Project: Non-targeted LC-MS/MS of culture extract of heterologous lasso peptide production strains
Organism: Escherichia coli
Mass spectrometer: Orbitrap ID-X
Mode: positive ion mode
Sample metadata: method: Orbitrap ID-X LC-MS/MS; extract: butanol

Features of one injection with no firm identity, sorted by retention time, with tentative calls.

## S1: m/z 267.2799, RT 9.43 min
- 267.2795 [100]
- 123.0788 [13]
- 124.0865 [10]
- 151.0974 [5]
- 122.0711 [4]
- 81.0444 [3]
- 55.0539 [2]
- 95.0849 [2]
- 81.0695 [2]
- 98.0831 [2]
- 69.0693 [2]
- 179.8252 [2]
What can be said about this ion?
Best ion formula, uncertain: C17H35N2+. This spectrum alone may not be enough to confirm it.

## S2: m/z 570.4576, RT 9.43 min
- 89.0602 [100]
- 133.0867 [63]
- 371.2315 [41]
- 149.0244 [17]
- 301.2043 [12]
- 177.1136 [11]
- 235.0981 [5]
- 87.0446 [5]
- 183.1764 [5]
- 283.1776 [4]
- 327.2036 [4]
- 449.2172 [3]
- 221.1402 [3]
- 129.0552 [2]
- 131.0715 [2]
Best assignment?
Best ion formula, uncertain: C29H64NO9+. This spectrum alone may not be enough to confirm it.
Assigned peaks: 87.0446 C4H7O2+; 89.0602 C4H9O2+; 133.0867 C6H13O3+; 177.1136 C11H15NO+•

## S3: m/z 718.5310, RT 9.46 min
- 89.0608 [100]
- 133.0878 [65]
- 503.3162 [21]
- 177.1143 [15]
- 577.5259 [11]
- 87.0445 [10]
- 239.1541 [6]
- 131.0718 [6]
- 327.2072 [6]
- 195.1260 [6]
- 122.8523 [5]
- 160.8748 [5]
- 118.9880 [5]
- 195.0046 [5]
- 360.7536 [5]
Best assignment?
Best ion formula, uncertain: C35H76NO13+.

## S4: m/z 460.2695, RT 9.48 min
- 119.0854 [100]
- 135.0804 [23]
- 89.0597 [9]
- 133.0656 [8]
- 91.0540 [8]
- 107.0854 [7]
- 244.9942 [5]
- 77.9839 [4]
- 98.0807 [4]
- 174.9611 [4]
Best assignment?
Small ions: 135.0804 C9H11O+, 119.0854 C9H11+, 107.0854 C8H11+, 91.0540 C7H7+, 89.0597 C4H9O2+.

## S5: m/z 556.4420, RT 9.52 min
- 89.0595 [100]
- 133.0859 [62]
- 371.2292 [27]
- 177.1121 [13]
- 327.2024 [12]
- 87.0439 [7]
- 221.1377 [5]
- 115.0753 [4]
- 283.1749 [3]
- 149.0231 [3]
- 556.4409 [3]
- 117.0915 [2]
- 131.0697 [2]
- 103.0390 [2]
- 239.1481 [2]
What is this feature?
[M+NH4]+ of C28H58O9; probably Octaethylene glycol monododecyl ether, CCCCCCCCCCCCOCCOCCOCCOCCOCCOCCOCCOCCO or a near isomer.
Assigned peaks: 87.0439 C4H7O2+; 89.0595 C4H9O2+; 133.0859 C6H13O3+; 177.1121 C8H17O4+; 221.1377 C10H21O5+; 556.4409 C28H62NO9+ precursor
Chance of each structure for C28H58O9 [M+NH4]+: 0.73 Octaethylene glycol monododecyl ether, CCCCCCCCCCCCOCCOCCOCCOCCOCCOCCOCCOCCO; 0.27 none of these

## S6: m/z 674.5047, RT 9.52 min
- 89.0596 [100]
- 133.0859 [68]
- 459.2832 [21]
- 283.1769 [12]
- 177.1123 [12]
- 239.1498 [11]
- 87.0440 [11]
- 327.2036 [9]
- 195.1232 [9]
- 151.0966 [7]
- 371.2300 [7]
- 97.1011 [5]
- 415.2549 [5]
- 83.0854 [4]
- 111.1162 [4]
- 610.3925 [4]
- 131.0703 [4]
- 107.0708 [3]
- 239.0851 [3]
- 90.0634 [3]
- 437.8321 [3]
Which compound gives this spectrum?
Best ion formula, uncertain: C33H72NO12+.
Assigned peaks: 83.0854 C6H11+; 87.0440 C4H7O2+; 89.0596 C4H9O2+; 97.1011 C7H13+; 133.0859 C6H13O3+; 151.0966 C6H15O4+; 177.1123 C8H17O4+; 195.1232 C8H19O5+; 283.1769 C15H25NO4+•
Chance of each structure for C33H68O12 [M+NH4]+: 0.22 CCCCCCCCCCCOCCOCCOCCOCCOCCOCCOCCOCCOCCOCCOCCO; 0.78 none of these

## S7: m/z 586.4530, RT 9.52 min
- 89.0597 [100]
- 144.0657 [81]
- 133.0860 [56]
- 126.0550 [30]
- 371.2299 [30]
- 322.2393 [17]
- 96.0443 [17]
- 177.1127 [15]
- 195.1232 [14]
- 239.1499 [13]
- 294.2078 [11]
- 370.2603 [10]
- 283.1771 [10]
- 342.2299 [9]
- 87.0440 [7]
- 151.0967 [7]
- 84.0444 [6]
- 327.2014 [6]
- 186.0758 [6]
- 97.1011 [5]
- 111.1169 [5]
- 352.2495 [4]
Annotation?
Best ion formula, uncertain: C29H64NO10+. This scan alone may not settle the call.
Assigned peaks: 87.0440 C4H7O2+; 89.0597 C4H9O2+; 97.1011 C7H13+; 111.1169 C8H15+; 133.0860 C6H13O3+; 151.0967 C6H15O4+; 177.1127 C8H17O4+; 186.0758 C8H12NO4+; 195.1232 C8H19O5+; 283.1771 C15H25NO4+•; 327.2014 C14H31O8+

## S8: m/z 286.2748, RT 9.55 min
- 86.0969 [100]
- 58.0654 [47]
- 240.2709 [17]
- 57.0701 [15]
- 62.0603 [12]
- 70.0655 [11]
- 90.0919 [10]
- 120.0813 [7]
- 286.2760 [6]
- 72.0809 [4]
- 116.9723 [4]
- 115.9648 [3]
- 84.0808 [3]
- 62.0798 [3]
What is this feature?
Ion C17H36NO2+, likely [M+H]+ of C17H35NO2; structure open.
Assigned peaks: 57.0701 C4H9+; 58.0654 C3H8N+; 62.0603 C2H8NO+; 70.0655 C4H8N+; 72.0809 C4H10N+; 86.0969 C5H12N+; 90.0919 C4H12NO+ (loss of C13H24O); 286.2760 C17H36NO2+ precursor

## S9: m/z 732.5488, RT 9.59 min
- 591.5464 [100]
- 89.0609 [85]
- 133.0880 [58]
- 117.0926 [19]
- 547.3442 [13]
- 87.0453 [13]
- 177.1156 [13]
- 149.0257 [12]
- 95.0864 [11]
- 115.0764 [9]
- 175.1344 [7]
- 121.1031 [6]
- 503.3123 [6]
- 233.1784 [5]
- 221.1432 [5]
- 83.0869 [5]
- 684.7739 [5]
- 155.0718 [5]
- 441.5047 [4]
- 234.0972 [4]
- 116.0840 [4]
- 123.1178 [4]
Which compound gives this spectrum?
Best ion formula, uncertain: C36H78NO13+. This scan alone may not settle the call.

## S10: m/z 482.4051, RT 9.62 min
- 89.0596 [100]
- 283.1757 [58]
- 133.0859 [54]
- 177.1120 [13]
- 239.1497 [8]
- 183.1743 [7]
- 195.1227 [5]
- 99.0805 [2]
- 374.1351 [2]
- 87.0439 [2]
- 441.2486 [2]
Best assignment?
Ion C25H56NO7+, likely [M+NH4]+ of C25H52O7; structure open.
Assigned peaks: 183.1743 C12H23O+; 195.1227 C8H19O5+; 283.1757 C12H27O7+ (loss of C13H29N)
Chance of each structure for C25H52O7 [M+NH4]+: 0.27 CCCCCCCCCCCCCOCCOCCOCCOCCOCCOCCO; 0.08 CCCCCCCCCCCC(C)OCCOCCOCCOCCOCCOCCO (in silico); 0.65 none of these

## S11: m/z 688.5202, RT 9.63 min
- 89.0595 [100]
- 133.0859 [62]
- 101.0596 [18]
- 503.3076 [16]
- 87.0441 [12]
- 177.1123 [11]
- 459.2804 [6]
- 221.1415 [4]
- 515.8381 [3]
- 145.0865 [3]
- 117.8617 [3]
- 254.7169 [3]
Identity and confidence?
Ion C34H74NO12+, likely [M+NH4]+ of C34H70O12; structure open.
Assigned peaks: 87.0441 C4H7O2+; 89.0595 C4H9O2+; 101.0596 C5H9O2+; 133.0859 C6H13O3+; 177.1123 C8H17O4+; 459.2804 C20H43O11+
Chance of each structure for C34H70O12 [M+NH4]+: 0.36 CCCCCCCCCCCCOCCOCCOCCOCCOCCOCCOCCOCCOCCOCCOCCO; 0.04 CCCCCCCCCCC(C)OCCOCCOCCOCCOCCOCCOCCOCCOCCOCCOCCO (in silico); 0.60 none of these

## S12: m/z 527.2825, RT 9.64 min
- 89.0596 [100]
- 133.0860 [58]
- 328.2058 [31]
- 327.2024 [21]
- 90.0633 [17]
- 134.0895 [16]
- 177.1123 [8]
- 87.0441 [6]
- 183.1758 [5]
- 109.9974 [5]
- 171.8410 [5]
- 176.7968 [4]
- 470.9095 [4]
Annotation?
Best ion formula, uncertain: C23H39N6O8+. This spectrum alone may not be enough to confirm it.
Assigned peaks: 87.0441 C4H7O2+; 89.0596 C4H9O2+; 109.9974 C3N3O2+; 133.0860 C6H13O3+; 327.2024 C15H27N4O4+

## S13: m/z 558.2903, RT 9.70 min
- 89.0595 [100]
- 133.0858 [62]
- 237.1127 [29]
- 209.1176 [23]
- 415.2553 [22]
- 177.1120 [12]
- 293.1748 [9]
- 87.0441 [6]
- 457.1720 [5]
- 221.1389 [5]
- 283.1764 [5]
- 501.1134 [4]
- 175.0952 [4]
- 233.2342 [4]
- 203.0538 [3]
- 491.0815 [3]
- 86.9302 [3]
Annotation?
Small ions: 133.0858 C6H13O3+, 89.0595 C4H9O2+, 87.0441 C4H7O2+. Commonly read as 133.0858 (polyethylene glycol unit), 89.0595 (polyethylene glycol unit), though other structures fit.

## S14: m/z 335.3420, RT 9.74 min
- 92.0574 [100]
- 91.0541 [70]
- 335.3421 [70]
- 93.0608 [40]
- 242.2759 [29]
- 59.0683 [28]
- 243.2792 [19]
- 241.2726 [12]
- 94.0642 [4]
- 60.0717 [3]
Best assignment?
Best ion formula, uncertain: C22H43N2+. This ion alone may not settle the call. Some main peaks are unassigned, so the spectrum may be mixed.

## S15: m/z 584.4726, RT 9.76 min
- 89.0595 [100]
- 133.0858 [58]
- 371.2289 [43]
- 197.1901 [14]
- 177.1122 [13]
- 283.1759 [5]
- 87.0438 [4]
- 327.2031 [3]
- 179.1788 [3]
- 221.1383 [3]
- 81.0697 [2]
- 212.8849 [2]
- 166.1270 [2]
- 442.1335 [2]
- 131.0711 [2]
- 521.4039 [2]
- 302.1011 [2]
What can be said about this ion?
[M+NH4]+ of C30H62O9; a weak lead is CCCCCCCCCCCCCCOCCOCCOCCOCCOCCOCCOCCOCCO or something close to it.
Assigned peaks: 89.0595 C4H9O2+; 133.0858 C6H13O3+; 177.1122 C8H17O4+; 197.1901 C13H25O+
Chance of each structure for C30H62O9 [M+NH4]+: 0.59 CCCCCCCCCCCCCCOCCOCCOCCOCCOCCOCCOCCOCCO; 0.41 none of these

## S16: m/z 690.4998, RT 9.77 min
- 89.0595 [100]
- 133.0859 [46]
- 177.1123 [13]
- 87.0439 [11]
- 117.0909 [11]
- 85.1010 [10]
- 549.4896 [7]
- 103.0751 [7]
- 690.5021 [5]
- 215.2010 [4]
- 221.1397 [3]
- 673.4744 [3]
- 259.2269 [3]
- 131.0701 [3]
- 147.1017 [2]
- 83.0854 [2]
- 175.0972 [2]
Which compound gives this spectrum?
Tentatively CCCCCCCCCOCCOCCOCCOCCOCCOCCOCCOCCOCCOCCOCCOCCO (C33H68O13, [M+NH4]+). Class: Organooxygen compounds.
Assigned peaks: 85.1010 C6H13+; 87.0439 C4H7O2+; 89.0595 C4H9O2+; 103.0751 C5H11O2+; 117.0909 C6H13O2+; 133.0859 C6H13O3+; 177.1123 C8H17O4+; 215.2010 C13H27O2+; 690.5021 C33H72NO13+ precursor
Chance of each structure for C33H68O13 [M+NH4]+: 0.51 CCCCCCCCCOCCOCCOCCOCCOCCOCCOCCOCCOCCOCCOCCOCCO; 0.49 none of these

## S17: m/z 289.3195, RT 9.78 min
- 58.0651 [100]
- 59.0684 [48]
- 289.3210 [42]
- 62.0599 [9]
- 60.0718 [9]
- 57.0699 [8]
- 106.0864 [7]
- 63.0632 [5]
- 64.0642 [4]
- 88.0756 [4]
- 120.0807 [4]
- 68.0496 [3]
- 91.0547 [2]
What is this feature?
Small ions: 62.0599 C2H8NO+, 58.0651 C3H8N+, 57.0699 C4H9+.

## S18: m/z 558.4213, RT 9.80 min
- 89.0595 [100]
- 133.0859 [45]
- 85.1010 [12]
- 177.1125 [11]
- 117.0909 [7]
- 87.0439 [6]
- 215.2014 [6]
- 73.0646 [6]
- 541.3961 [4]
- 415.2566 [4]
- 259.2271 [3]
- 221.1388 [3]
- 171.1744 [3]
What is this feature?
Tentatively CCCCCCCCCOCCOCCOCCOCCOCCOCCOCCOCCOCCO (C27H56O10, [M+NH4]+). Class: Organooxygen compounds.
Assigned peaks: 73.0646 C4H9O+; 85.1010 C6H13+; 87.0439 C4H7O2+; 89.0595 C4H9O2+; 117.0909 C6H13O2+; 133.0859 C6H13O3+; 177.1125 C8H17O4+
Chance of each structure for C27H56O10 [M+NH4]+: 0.70 CCCCCCCCCOCCOCCOCCOCCOCCOCCOCCOCCOCCO; 0.30 none of these

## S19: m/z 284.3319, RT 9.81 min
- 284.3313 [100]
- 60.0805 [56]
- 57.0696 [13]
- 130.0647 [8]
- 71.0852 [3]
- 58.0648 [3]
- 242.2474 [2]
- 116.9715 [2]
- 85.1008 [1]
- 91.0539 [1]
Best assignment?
[M]+ of C19H42N; probably cetrimonium, CCCCCCCCCCCCCCCC[N+](C)(C)C or a near isomer. Class: Organonitrogen compounds.
Assigned peaks: 57.0696 C4H9+; 58.0648 C3H8N+; 60.0805 C3H10N+; 71.0852 C5H11+; 284.3313 C19H42N+ precursor
Chance of each structure for C19H42N [M]+: 0.77 cetrimonium, CCCCCCCCCCCCCCCC[N+](C)(C)C; 0.23 none of these

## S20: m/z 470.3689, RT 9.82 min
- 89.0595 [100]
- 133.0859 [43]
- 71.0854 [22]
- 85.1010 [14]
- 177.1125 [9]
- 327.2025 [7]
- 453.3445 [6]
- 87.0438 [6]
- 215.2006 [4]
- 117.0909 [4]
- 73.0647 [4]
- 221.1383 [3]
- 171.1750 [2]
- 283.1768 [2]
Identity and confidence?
Tentatively CCCCCCCCCOCCOCCOCCOCCOCCOCCOCCO (C23H48O8, [M+NH4]+).
Assigned peaks: 71.0854 C5H11+; 85.1010 C6H13+; 87.0438 C4H7O2+; 89.0595 C4H9O2+; 117.0909 C6H13O2+; 133.0859 C6H13O3+; 177.1125 C8H17O4+; 215.2006 C13H27O2+
Chance of each structure for C23H48O8 [M+NH4]+: 0.62 CCCCCCCCCOCCOCCOCCOCCOCCOCCOCCO; 0.38 none of these

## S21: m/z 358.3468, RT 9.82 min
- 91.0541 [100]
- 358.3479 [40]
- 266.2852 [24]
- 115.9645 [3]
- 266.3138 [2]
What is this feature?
[M]+ of C25H44N; a weak lead is benzyl-[(E)-hexadec-9-enyl]-dimethylazanium, CCCCCCC=CCCCCCCCC[N+](C)(C)Cc1ccccc1 or something close to it.
Assigned peaks: 91.0541 C7H7+; 358.3479 C25H44N+ precursor
Chance of each structure for C25H44N [M]+: 0.57 benzyl-[(E)-hexadec-9-enyl]-dimethylazanium, CCCCCCC=CCCCCCCCC[N+](C)(C)Cc1ccccc1; 0.43 none of these

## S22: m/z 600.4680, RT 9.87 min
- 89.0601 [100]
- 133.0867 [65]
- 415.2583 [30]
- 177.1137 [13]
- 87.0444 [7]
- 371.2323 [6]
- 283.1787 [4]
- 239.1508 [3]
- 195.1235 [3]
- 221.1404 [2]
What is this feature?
Best ion formula, uncertain: C30H66NO10+. This scan alone may not settle the call.
Assigned peaks: 87.0444 C4H7O2+; 89.0601 C4H9O2+; 133.0867 C6H13O3+; 177.1137 C11H15NO+•
Chance of each structure for C30H62O10 [M+NH4]+: 0.40 Polidocanol, CCCCCCCCCCCCOCCOCCOCCOCCOCCOCCOCCOCCOCCO; 0.60 none of these
